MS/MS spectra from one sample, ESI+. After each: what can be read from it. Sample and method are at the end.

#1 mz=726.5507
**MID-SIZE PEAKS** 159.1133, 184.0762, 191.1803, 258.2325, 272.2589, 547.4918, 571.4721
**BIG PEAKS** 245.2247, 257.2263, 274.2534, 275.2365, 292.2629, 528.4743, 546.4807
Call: Likely formula C41H75NO9 ([M+H]+, ion C41H76NO9+). Class: Sphingolipids. Estimated probability 0.89. Observed at 478 s.
Fragment ions: 184.0762: C12H10NO+; 191.1803: C14H23+; 245.2247: C18H29+; 257.2263: C19H29+; 272.2589: C16H34NO2+; 274.2534: C19H32N+; 275.2365: C19H31O+; 292.2629: C19H34NO+; 528.4743: C35H62NO2+; 547.4918: C32H67O6+

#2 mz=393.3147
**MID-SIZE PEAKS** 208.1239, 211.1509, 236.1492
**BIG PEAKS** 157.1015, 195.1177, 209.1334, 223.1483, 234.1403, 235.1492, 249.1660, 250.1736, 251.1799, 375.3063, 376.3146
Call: Best ion formula, uncertain: C28H41O+. Estimated probability 0.86. Observed at 480 s.
Fragment ions: 157.1015: C12H13+; 195.1177: C15H15+; 209.1334: C16H17+; 223.1483: C17H19+; 235.1492: C18H19+; 251.1799: C19H23+; 375.3063: C28H39+

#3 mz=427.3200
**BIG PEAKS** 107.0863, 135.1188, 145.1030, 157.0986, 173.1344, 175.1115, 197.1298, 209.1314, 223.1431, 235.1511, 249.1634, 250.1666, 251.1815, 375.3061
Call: Best ion formula, uncertain: C28H43O3+. A better scan would help confirm this. Much of the strong signal is not assigned to this ion. Observed at 480 s.

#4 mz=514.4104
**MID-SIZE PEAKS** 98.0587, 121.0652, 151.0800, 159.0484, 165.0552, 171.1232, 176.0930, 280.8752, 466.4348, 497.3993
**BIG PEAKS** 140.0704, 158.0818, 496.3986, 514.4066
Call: Best ion formula, uncertain: C29H56NO6+. Estimated probability 0.60. Observed at 484 s.
Fragment ions: 98.0587: C5H8NO+; 121.0652: C8H9O+; 140.0704: C7H10NO2+; 158.0818: C7H12NO3+; 165.0552: C9H9O3+; 496.3986: C29H54NO5+; 514.4066: precursor

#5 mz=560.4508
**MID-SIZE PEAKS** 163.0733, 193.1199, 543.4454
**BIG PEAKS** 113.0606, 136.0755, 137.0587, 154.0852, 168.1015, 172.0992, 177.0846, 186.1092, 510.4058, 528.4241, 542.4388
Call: Losses from the precursor: H2O to 542.4388, CH4O to 528.4241. Fragments with one fitting formula: 113.0606 C6H9O2+. Observed at 484 s.

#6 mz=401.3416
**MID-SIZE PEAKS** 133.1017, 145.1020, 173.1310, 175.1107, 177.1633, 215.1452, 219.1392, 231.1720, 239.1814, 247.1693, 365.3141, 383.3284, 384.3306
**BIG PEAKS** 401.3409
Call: The ion is C27H45O2+. Observed at 493 s.

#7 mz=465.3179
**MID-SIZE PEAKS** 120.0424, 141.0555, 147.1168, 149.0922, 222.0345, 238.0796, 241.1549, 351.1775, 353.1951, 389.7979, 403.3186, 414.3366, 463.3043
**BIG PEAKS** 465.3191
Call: Fragments with one fitting formula: 147.1168 C11H15+. Observed at 494 s.

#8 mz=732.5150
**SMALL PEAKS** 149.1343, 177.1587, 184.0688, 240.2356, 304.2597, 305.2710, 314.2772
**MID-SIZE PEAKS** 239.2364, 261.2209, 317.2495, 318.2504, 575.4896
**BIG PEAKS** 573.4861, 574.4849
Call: Best ion formula, uncertain: C39H75NO9P+. Estimated probability 0.61. Observed at 494 s.
Fragment ions: 239.2364: C16H31O+; 261.2209: C18H29O+; 317.2495: C21H33O2+; 573.4861: C37H65O4+; 574.4849: C36H64NO4+

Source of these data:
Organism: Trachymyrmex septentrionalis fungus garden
Mass spectrometer: maXis
Material: fungus garden
Method: C18 UHPLC, maXis Q-TOF ESI
Extract: DCM:MeOH 2:1
Title: 20180213 NSF FGA metadata MassIVE
Keywords: Fungus-growing Ants, Trachymyrmex septentrionalis
Accession: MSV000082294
